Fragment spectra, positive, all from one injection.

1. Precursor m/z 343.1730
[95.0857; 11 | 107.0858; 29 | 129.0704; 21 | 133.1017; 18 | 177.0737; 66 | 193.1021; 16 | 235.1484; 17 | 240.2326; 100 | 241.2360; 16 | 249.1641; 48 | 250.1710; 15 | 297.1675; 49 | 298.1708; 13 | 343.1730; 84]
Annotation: Tentative composition C21H27O2S+. Confidence 0.58. Eluted at 4.2 min.
Peak assignments: 343.1730 = C21H27O2S+ precursor | 297.1675 = C20H25S+ (loss of CH2O2) | 249.1641 = C19H21+ (loss of C2H6O2S) | 235.1484 = C18H19+ | 193.1021 = C15H13+ | 177.0737 = C11H13S+ | 133.1017 = C10H13+ | 129.0704 = C10H9+ | 107.0858 = C8H11+ | 95.0857 = C7H11+

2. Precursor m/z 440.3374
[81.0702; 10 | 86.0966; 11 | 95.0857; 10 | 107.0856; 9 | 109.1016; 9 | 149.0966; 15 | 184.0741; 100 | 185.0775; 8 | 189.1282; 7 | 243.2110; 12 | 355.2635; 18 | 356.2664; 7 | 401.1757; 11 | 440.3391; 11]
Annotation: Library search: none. No formula scored well. Small ions: 149.0966 C10H13O+, 109.1016 C8H13+, 107.0856 C8H11+, 95.0857 C7H11+, 86.0966 C5H12N+, 81.0702 C6H9+. Eluted at 4.2 min.

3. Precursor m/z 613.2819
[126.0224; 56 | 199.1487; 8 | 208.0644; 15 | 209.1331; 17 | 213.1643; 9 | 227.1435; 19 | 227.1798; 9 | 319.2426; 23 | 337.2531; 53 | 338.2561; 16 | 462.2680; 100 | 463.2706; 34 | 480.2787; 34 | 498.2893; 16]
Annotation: [M+NH4]+ of C26H45NO10S2; a weak lead is 3-Sulfocholyltaurine, CC(CCC(=O)NCCS(=O)(=O)O)C1CCC2C3C(O)CC4CC(OS(=O)(=O)O)CCC4(C)C3CC(O)C12C or something close to it. Likely class: Steroids and steroid derivatives. Confidence 0.52. Eluted at 4.3 min.
Peak assignments: 227.1798 = C17H23+ | 227.1435 = C16H19O+ | 213.1643 = C16H21+ | 208.0644 = C7H14NO4S+ | 199.1487 = C15H19+ | 126.0224 = C2H8NO3S+
Ranked candidates for C26H45NO10S2 [M+NH4]+: 3-Sulfocholyltaurine, CC(CCC(=O)NCCS(=O)(=O)O)C1CCC2C3C(O)CC4CC(OS(=O)(=O)O)CCC4(C)C3CC(O)C12C: 28% | CC(CCC(=O)NCCS(=O)(=O)O)C1CCC2C3C(OS(=O)(=O)O)CC4CC(O)CCC4(C)C3CC(O)C12C: 14% | CC(CCC(=O)NCCS(=O)(=O)O)C1CCC2C3C(O)CC4CC(O)CCC4(C)C3CC(OS(=O)(=O)O)C12C (in silico): 3% | none of these: 55%

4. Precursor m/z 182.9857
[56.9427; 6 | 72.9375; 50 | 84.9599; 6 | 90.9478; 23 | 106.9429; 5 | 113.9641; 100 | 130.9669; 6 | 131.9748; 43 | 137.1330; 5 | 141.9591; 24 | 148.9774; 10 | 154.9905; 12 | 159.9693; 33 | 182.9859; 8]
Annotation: Likely inorganic or metal-containing ion. Confidence 0.80. Eluted at 4.3 min.

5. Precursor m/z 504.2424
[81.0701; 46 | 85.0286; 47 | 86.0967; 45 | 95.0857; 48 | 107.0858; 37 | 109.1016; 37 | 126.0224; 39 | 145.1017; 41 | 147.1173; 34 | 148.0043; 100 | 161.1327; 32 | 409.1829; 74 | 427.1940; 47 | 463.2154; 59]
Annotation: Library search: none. No formula scored well. Small ions: 161.1327 C12H17+, 147.1173 C11H15+, 145.1017 C11H13+, 109.1016 C8H13+, 107.0858 C8H11+, 95.0857 C7H11+, 86.0967 C5H12N+, 85.0286 C4H5O2+, 81.0701 C6H9+. Eluted at 4.3 min.

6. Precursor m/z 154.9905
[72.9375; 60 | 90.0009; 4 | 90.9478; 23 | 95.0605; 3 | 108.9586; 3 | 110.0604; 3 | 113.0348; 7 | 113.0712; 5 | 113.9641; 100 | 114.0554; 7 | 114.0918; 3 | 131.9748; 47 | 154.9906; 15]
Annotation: Likely inorganic or metal-containing ion. Confidence 0.80. Eluted at 4.3 min.

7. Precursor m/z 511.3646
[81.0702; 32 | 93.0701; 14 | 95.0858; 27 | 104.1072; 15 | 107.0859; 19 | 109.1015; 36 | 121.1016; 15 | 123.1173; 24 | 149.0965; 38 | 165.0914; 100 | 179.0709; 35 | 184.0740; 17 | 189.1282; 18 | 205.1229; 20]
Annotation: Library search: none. No formula scored well. Small ions: 149.0965 C10H13O+, 123.1173 C9H15+, 121.1016 C9H13+, 109.1015 C8H13+, 107.0859 C8H11+, 104.1072 C5H14NO+, 95.0858 C7H11+, 93.0701 C7H9+, 81.0702 C6H9+. Eluted at 4.3 min.

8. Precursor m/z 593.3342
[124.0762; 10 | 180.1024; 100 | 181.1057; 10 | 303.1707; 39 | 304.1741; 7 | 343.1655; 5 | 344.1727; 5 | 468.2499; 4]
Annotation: Tentatively Urobilinogen, CCC1=C(C)C(Cc2[nH]c(Cc3[nH]c(CC4NC(=O)C(C)=C4CC)c(C)c3CCC(=O)O)c(CCC(=O)O)c2C)NC1=O (C33H44N4O6, [M+H]+). Likely class: Tetrapyrroles and derivatives. Confidence 0.65. Eluted at 4.3 min.
Peak assignments: 343.1655 = C19H23N2O4+ | 303.1707 = C17H23N2O3+ | 180.1024 = C10H14NO2+ | 124.0762 = C7H10NO+
Ranked candidates for C33H44N4O6 [M+H]+: Urobilinogen, CCC1=C(C)C(Cc2[nH]c(Cc3[nH]c(CC4NC(=O)C(C)=C4CC)c(C)c3CCC(=O)O)c(CCC(=O)O)c2C)NC1=O: 65% | CCC1=C(C)C(Cc2[nH]c(Cc3[nH]c(CC4NC(=O)C(CC)=C4C)c(C)c3CCC(=O)O)c(CCC(=O)O)c2C)NC1=O: 6% | none of these: 29%

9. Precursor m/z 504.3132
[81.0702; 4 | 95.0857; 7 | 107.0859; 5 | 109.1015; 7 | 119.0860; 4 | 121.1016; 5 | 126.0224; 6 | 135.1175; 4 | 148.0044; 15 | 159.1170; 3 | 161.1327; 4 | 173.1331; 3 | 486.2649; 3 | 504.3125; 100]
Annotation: [M+Na]+ of C27H47NO4S; a weak lead is CSCCNC(=O)CCC(C)C1CCC2C3C(O)CC4CC(O)CCC4(C)C3CC(O)C12C or something close to it. Likely class: Steroids and steroid derivatives. This ion alone may not settle the call. Confidence 0.51. Eluted at 4.4 min.
Peak assignments: 504.3125 = C27H47NNaO4S+ precursor | 173.1331 = C13H17+ | 161.1327 = C12H17+ | 159.1170 = C12H15+ | 148.0044 = C2H7NNaO3S+ | 135.1175 = C10H15+ | 126.0224 = C2H8NO3S+ | 121.1016 = C9H13+ | 119.0860 = C9H11+ | 109.1015 = C8H13+ | 107.0859 = C8H11+ | 95.0857 = C7H11+ | 81.0702 = C6H9+

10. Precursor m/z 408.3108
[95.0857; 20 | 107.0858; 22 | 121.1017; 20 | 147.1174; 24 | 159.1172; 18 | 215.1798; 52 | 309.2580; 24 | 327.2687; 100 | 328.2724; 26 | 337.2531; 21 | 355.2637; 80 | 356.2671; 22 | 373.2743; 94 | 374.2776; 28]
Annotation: Likely 12-Ketolithocholic acid, CC(CCC(=O)O)C1CCC2C3CCC4CC(O)CCC4(C)C3CC(=O)C12C or a close isomer (C24H38O4, [M+NH4]+). Likely class: Steroids and steroid derivatives. Confidence 0.83. Eluted at 4.4 min.
Peak assignments: 373.2743 = C24H37O3+ (loss of H2O + NH3) | 355.2637 = C24H35O2+ (loss of 2 H2O + NH3) | 337.2531 = C24H33O+ (loss of H9NO3) | 327.2687 = C23H35O+ (loss of CH7NO3) | 309.2580 = C23H33+ (loss of CH9NO4) | 215.1798 = C16H23+ | 159.1172 = C12H15+ | 147.1174 = C11H15+ | 121.1017 = C9H13+ | 107.0858 = C8H11+ | 95.0857 = C7H11+
Ranked candidates for C24H38O4 [M+NH4]+: 12-Ketolithocholic acid, CC(CCC(=O)O)C1CCC2C3CCC4CC(O)CCC4(C)C3CC(=O)C12C: 28% | 3a,7k-chenodeoxy-cholic-acid, CC(CCC(=O)O)C1CCC2C3C(=O)CC4CC(O)CCC4(C)C3CCC12C: 13% | 3beta-Hydroxy-11-oxo-5beta-cholan-24-oic Acid, CC(CCC(=O)O)C1CCC2C3CCC4CC(O)CCC4(C)C3C(=O)CC12C: 5% | 7beta-Hydroxy-12-oxo-5beta-cholan-24-oic Acid, CC(CCC(=O)O)C1CCC2C3C(O)CC4CCCCC4(C)C3CC(=O)C12C: 4% | CC(CCC(=O)O)C1CCC2C3CC(=O)C4CC(O)CCC4(C)C3CCC12C: 4% | none of these: 46%

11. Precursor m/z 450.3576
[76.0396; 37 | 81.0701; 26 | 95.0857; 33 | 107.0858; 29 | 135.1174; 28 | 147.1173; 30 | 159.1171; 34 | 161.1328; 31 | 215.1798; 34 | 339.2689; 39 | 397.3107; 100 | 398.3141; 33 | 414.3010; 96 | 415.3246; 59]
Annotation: Ion formula C27H48NO4+; adduct and structure open. Likely class: Steroids and steroid derivatives. A better scan would help confirm this. Confidence 0.94. Eluted at 4.4 min.
Peak assignments: 397.3107 = C27H41O2+ (loss of 2 H2O + NH3) | 339.2689 = C24H35O+ | 215.1798 = C16H23+ | 161.1328 = C12H17+ | 159.1171 = C12H15+ | 147.1173 = C11H15+ | 135.1174 = C10H15+ | 107.0858 = C8H11+ | 95.0857 = C7H11+ | 81.0701 = C6H9+

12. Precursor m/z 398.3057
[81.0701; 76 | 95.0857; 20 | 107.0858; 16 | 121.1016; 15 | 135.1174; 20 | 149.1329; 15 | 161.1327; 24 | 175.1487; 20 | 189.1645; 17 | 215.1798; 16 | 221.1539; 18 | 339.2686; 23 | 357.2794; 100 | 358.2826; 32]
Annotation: Tentative composition C26H40NO2+. Confidence 0.65. Eluted at 4.4 min.
Peak assignments: 357.2794 = C24H37O2+ (loss of C2H3N) | 339.2686 = C24H35O+ (loss of C2H5NO) | 221.1539 = C14H21O2+ | 215.1798 = C16H23+ | 189.1645 = C14H21+ | 175.1487 = C13H19+ | 161.1327 = C12H17+ | 149.1329 = C11H17+ | 135.1174 = C10H15+ | 121.1016 = C9H13+ | 107.0858 = C8H11+ | 95.0857 = C7H11+ | 81.0701 = C6H9+
Ranked candidates for C26H43NO4 [M+H-2H2O]+: CC(=O)NC1CC2CC(O)CCC2(C)C2CCC3(C)C(C(C)CCC(=O)O)CCC3C12: 10% | CC(=O)NC1CCC2(C)C(C1)CC(O)C1C2CCC2(C)C(C(C)CCC(=O)O)CCC12 (in silico): 7% | none of these: 83%

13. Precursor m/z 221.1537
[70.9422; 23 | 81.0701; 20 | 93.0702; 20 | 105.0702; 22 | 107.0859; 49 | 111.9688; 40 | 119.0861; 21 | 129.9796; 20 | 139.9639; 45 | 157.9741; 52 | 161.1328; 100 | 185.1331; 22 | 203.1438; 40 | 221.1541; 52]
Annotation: C14H21O2+; most likely C14H20O2 as [M+H]+. No structure assigned. Confidence 0.88. Eluted at 4.4 min.
Peak assignments: 221.1541 = C14H21O2+ precursor | 203.1438 = C14H19O+ (loss of H2O) | 185.1331 = C14H17+ (loss of 2 H2O) | 161.1328 = C12H17+ (loss of C2H4O2) | 119.0861 = C9H11+ | 107.0859 = C8H11+ | 105.0702 = C8H9+ | 93.0702 = C7H9+ | 81.0701 = C6H9+

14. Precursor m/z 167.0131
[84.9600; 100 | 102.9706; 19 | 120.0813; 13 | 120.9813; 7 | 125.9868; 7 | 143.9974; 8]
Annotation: Reads as calcium adduct ion (CaC5H7N2O2+). Confidence 0.86. Eluted at 4.4 min.

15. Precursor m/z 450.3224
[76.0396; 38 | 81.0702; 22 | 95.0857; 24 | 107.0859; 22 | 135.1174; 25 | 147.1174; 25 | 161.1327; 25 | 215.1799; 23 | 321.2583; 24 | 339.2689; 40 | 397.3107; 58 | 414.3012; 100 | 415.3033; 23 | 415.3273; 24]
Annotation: Tentatively glycodeoxycholic acid, CC(CCC(=O)NCC(=O)O)C1CCC2C3CCC4CC(O)CCC4(C)C3CC(O)C12C (C26H43NO5, [M+H]+). Likely class: Steroids and steroid derivatives. Confidence 0.60. Eluted at 4.4 min.
Peak assignments: 414.3012 = C26H40NO3+ (loss of 2 H2O) | 339.2689 = C24H35O+ | 321.2583 = C24H33+ | 215.1799 = C16H23+ | 161.1327 = C12H17+ | 147.1174 = C11H15+ | 135.1174 = C10H15+ | 107.0859 = C8H11+ | 95.0857 = C7H11+ | 81.0702 = C6H9+ | 76.0396 = C2H6NO2+
Ranked candidates for C26H43NO5 [M+H]+: glycodeoxycholic acid, CC(CCC(=O)NCC(=O)O)C1CCC2C3CCC4CC(O)CCC4(C)C3CC(O)C12C: 60% | Glycoursodeoxycholic acid, CC(CCC(=O)NCC(=O)O)C1CCC2C3C(O)CC4CC(O)CCC4(C)C3CCC12C: 8% | none of these: 32%

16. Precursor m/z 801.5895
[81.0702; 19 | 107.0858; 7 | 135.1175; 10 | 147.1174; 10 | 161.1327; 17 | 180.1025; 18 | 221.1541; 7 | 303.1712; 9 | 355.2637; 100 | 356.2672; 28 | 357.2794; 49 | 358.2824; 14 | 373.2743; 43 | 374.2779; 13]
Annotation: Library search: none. No formula scored well. Small ions: 161.1327 C12H17+, 147.1174 C11H15+, 135.1175 C10H15+, 107.0858 C8H11+, 81.0702 C6H9+. Eluted at 4.4 min.

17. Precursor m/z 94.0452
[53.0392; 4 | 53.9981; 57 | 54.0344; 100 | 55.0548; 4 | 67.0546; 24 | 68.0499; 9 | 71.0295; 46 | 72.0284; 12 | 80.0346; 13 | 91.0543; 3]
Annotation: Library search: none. No formula scored well. Eluted at 4.4 min.

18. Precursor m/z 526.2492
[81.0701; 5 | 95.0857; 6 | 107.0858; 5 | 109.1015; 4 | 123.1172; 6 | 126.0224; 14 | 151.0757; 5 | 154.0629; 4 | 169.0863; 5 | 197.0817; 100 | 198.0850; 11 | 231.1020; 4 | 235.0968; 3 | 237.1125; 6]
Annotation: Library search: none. No formula scored well. Small ions: 123.1172 C9H15+, 107.0858 C8H11+, 95.0857 C7H11+. Eluted at 4.5 min.

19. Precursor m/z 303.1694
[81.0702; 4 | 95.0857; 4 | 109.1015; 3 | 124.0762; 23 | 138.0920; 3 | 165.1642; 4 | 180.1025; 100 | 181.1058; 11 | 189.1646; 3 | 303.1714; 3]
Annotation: Tentative composition C17H23N2O3+. Confidence 0.53. Eluted at 4.5 min.
Peak assignments: 303.1714 = C17H23N2O3+ precursor | 180.1025 = C10H14NO2+ | 124.0762 = C7H10NO+ | 95.0857 = C7H11+ | 81.0702 = C6H9+

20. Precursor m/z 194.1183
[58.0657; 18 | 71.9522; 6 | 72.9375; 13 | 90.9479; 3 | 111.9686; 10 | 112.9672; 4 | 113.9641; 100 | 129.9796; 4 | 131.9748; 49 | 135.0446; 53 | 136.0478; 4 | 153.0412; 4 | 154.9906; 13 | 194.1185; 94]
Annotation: Tentative composition C11H16NO2+. A better scan would help confirm this. Some main peaks are unassigned, so the spectrum may be mixed. Eluted at 4.5 min.

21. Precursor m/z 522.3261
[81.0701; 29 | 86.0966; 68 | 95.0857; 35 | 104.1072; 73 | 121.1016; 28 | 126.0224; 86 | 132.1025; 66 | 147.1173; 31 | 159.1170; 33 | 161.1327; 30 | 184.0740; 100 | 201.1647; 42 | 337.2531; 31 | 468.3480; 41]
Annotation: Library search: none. Ranked ion formulas (unconfirmed): C29H48NO5S+ (95% of fragment height). Assuming C29H48NO5S+: fragments: 337.2531 C24H33O+, 201.1647 C15H21+, 161.1327 C12H17+, 159.1170 C12H15+, 147.1173 C11H15+, 132.1025 C6H14NO2+, 126.0224 C2H8NO3S+, 121.1016 C9H13+, 104.1072 C5H14NO+, 95.0857 C7H11+, 86.0966 C5H12N+, 81.0701 C6H9+. Eluted at 4.5 min.

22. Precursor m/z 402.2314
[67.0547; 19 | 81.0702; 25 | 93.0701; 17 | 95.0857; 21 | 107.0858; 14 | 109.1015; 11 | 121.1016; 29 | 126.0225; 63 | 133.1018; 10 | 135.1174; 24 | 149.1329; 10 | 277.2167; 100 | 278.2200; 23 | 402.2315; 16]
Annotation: Tentatively the lipid FA 18:3;O amide of taurine (C20H35NO5S, [M+H]+). Confidence 0.62. Eluted at 4.5 min.
Peak assignments: 402.2315 = C20H36NO5S+ precursor | 277.2167 = C18H29O2+ | 149.1329 = C11H17+ | 135.1174 = C10H15+ | 133.1018 = C10H13+ | 126.0225 = C2H8NO3S+ | 121.1016 = C9H13+ | 109.1015 = C8H13+ | 107.0858 = C8H11+ | 95.0857 = C7H11+ | 93.0701 = C7H9+ | 81.0702 = C6H9+ | 67.0547 = C5H7+

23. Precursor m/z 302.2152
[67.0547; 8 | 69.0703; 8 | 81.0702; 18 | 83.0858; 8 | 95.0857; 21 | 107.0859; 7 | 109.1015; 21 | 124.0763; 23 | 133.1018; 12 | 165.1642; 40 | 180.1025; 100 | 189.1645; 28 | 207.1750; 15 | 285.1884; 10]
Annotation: Tentative composition C16H32NO2S+. A better scan would help confirm this. Confidence 0.79. Eluted at 4.5 min.
Peak assignments: 285.1884 = C16H29O2S+ (loss of NH3) | 207.1750 = C14H23O+ (loss of C2H9NOS) | 189.1645 = C14H21+ | 165.1642 = C12H21+ | 133.1018 = C10H13+ | 124.0763 = C7H10NO+ | 109.1015 = C8H13+ | 107.0859 = C8H11+ | 95.0857 = C7H11+ | 83.0858 = C6H11+ | 81.0702 = C6H9+ | 69.0703 = C5H9+ | 67.0547 = C5H7+

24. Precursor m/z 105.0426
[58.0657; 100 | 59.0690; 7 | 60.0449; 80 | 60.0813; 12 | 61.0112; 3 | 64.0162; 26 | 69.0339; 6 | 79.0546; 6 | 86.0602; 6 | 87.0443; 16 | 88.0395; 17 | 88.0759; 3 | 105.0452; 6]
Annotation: Ion formula C4H6N2Na+; adduct and structure open. This ion alone may not settle the call. Some main peaks are unassigned, so the spectrum may be mixed. Eluted at 4.5 min.

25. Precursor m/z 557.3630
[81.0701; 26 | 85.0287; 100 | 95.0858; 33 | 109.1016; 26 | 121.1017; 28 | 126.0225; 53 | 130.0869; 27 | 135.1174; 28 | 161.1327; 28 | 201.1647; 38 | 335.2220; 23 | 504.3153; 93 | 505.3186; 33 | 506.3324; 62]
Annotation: C29H53N2O6S+; most likely C29H49NO6S as [M+NH4]+. No structure assigned. Likely class: Steroids and steroid derivatives. Confidence 0.77. Eluted at 4.5 min.
Peak assignments: 504.3153 = C29H46NO4S+ (loss of 2 H2O + NH3) | 335.2220 = C20H31O4+ | 201.1647 = C15H21+ | 161.1327 = C12H17+ | 135.1174 = C10H15+ | 130.0869 = C6H12NO2+ | 126.0225 = C2H8NO3S+ | 121.1017 = C9H13+ | 109.1016 = C8H13+ | 95.0858 = C7H11+ | 85.0287 = C4H5O2+ | 81.0701 = C6H9+

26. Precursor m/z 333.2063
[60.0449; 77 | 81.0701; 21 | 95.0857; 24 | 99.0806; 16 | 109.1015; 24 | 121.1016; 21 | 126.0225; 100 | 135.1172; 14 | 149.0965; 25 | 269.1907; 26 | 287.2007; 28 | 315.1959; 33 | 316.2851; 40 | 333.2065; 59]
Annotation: Ion formula C20H29O4+; adduct and structure open. Confidence 0.99. Eluted at 4.5 min.
Peak assignments: 333.2065 = C20H29O4+ precursor | 315.1959 = C20H27O3+ (loss of H2O) | 287.2007 = C19H27O2+ (loss of CH2O2) | 269.1907 = C19H25O+ (loss of CH2O2 + H2O) | 149.0965 = C10H13O+ | 135.1172 = C10H15+ | 121.1016 = C9H13+ | 109.1015 = C8H13+ | 99.0806 = C6H11O+ | 95.0857 = C7H11+ | 81.0701 = C6H9+
Ranked candidates for C20H28O4 [M+H]+: Gibberellin A12, C=C1CC23CC1CCC2C1(C)CCCC(C)(C(=O)O)C1C3C(=O)O: 7% | C=C1C(=O)C23CCC4C(C)(C(=O)O)CCCC4(C)C2CCC1(O)C3: 4% | none of these: 89%

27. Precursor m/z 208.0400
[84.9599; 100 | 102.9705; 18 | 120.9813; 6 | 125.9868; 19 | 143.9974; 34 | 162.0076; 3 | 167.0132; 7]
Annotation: Reads as calcium adduct ion (CaC7H10N3O2+). Confidence 0.80. Eluted at 4.6 min.

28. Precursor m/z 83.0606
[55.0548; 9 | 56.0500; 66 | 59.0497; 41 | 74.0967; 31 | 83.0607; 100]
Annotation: Tentatively Fomepizole, Cc1cn[nH]c1 (C4H6N2, [M+H]+). Eluted at 4.6 min.

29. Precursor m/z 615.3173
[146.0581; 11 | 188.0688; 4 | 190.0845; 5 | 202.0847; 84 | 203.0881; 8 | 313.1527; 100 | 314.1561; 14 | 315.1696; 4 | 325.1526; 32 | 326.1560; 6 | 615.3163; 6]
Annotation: [M+Na]+ of C33H44N4O6, probably Urobilinogen, CCC1=C(C)C(Cc2[nH]c(Cc3[nH]c(CC4NC(=O)C(C)=C4CC)c(C)c3CCC(=O)O)c(CCC(=O)O)c2C)NC1=O. Likely class: Tetrapyrroles and derivatives. Confidence 0.73. Eluted at 4.6 min.
Peak assignments: 615.3163 = C33H44N4NaO6+ precursor | 202.0847 = C10H13NNaO2+ | 190.0845 = C9H13NNaO2+ | 188.0688 = C9H11NNaO2+ | 146.0581 = C7H9NNaO+
Ranked candidates for C33H44N4O6 [M+Na]+: Urobilinogen, CCC1=C(C)C(Cc2[nH]c(Cc3[nH]c(CC4NC(=O)C(C)=C4CC)c(C)c3CCC(=O)O)c(CCC(=O)O)c2C)NC1=O: 73% | CCC1=C(C)C(Cc2[nH]c(Cc3[nH]c(CC4NC(=O)C(CC)=C4C)c(C)c3CCC(=O)O)c(CCC(=O)O)c2C)NC1=O: 8% | none of these: 19%

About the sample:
Sample origin: Mus musculus
MS platform: Q-Exactive
Study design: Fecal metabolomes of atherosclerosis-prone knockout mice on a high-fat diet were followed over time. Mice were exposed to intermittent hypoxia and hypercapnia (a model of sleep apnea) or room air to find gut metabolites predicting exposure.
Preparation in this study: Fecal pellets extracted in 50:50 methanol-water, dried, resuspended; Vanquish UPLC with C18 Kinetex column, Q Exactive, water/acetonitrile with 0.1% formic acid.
Material: feces
Dataset: assorted dataset
Accession: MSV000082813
